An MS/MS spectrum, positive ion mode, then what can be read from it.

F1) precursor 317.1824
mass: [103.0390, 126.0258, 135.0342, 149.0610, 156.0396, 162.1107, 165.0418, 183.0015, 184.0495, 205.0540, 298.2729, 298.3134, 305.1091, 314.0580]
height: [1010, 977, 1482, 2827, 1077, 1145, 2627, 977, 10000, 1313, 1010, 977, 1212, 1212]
Best ion formula, uncertain: C13H25N4O5+. This spectrum alone may not be enough to confirm it. Confidence 0.63. Eluted at 352 s.
Peak assignments: m/z 103.0390 C4H7O3+ | m/z 149.0610 C9H9O2+ (C4H16N4O3 lost) | m/z 156.0396 C5H6N3O3+ (C8H19NO2 lost) | m/z 165.0418 C6H5N4O2+ (C7H20O3 lost)

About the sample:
Sample origin: Homo sapiens
Mass spectrometer: impact
Preparation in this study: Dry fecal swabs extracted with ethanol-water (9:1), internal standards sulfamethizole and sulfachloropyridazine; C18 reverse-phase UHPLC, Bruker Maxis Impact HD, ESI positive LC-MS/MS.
Clinical group: healthy
Material: feces
Time: day 12
Method: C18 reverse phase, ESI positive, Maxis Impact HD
Extract: ethanol-water (9:1)
Study: Malawi Legume Study
